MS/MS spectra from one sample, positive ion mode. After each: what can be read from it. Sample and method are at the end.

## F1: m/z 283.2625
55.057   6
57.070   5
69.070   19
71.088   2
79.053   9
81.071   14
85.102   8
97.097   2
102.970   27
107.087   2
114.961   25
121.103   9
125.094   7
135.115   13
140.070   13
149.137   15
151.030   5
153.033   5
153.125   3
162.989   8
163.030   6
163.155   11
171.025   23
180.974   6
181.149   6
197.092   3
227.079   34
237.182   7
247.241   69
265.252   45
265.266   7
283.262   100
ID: Ion formula C18H35O2+; adduct and structure open. May be an in-source fragment. Elutes at 3.0 min.

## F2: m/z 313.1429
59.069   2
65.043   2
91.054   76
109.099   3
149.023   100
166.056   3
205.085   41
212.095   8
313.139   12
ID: [M+H]+ of C19H20O4; probably Benzyl butyl phthalate, CCCCOC(=O)c1ccccc1C(=O)OCc1ccccc1 or a near isomer. Class: Benzene and substituted derivatives. Elutes at 3.0 min.
Annotated peaks: 91.054: C7H7+; 149.023: C8H5O3+; 205.085: C12H13O3+; 313.139: C19H21O4+ precursor
Chance of each structure for C19H20O4 [M+H]+: Benzyl butyl phthalate, CCCCOC(=O)c1ccccc1C(=O)OCc1ccccc1 0.45; none of these 0.55

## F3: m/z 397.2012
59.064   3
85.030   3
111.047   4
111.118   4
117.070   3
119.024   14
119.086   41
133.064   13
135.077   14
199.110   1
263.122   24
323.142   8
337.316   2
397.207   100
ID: By mass alone: 119.086 C9H11+, 117.070 C9H9+. Elutes at 3.0 min.

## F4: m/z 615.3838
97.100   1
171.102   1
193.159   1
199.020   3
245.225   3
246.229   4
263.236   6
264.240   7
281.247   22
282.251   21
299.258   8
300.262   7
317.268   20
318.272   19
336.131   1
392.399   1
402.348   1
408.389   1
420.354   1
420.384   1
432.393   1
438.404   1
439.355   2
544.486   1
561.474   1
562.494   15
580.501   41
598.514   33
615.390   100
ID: Tentative composition C34H56NaO8+. This ion alone may not settle the call. Elutes at 3.1 min.

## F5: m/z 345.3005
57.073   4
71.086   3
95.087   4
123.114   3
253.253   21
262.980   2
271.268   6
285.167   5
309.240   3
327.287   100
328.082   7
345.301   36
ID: A weak lead: MG 17:0, C20H40O4, [M+H]+. Elutes at 3.1 min.
Annotated peaks: 253.253: C17H33O+ loss of C3H8O3; 327.287: C20H39O3+ loss of H2O; 345.301: C20H41O4+ precursor

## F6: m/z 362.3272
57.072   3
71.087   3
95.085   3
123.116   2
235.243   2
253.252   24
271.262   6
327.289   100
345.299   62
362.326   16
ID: Probably MG 17:0, C20H40O4, as [M+NH4]+. Elutes at 3.1 min.
Annotated peaks: 253.252: C17H33O+; 271.262: C17H35O2+ loss of C3H9NO2; 327.289: C20H39O3+ loss of H2O + NH3; 345.299: C20H41O4+ loss of NH3; 362.326: C20H44NO4+ precursor

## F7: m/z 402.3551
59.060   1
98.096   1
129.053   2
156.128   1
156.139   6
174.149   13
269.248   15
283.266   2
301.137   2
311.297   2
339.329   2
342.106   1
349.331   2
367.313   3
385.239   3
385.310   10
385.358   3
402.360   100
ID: Tentative composition C23H48NO4+. A better scan would help confirm this. Elutes at 3.1 min.
Annotated peaks: 98.096: C6H12N+; 129.053: C6H9O3+; 156.139: C9H18NO+; 174.149: C9H20NO2+; 269.248: C17H33O2+; 402.360: C23H48NO4+ precursor

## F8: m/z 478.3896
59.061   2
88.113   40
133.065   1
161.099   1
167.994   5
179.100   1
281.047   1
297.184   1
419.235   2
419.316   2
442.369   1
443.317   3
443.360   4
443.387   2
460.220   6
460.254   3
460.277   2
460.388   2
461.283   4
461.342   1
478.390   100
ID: Ion formula C29H52NO4+; adduct and structure open. A better scan would help confirm this. Elutes at 3.1 min.
Annotated peaks: 88.113: C5H14N+; 478.390: C29H52NO4+ precursor

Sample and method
Study design: Plasma from patients in an intensive weight management clinic was profiled by untargeted metabolomics. Patients differed in glycemic status (normoglycemic, pre-diabetic, diabetic) and in the presence of neuropathy. The design supports comparing these groups.
This injection: method: reversed-phase LC-MS QTOF positive mode; run type: pooled QC
Data set: Metabolomics Workbench ST000744 - GNPS - Metabolomics of intensive weight management clinic (IWMC) weight loss
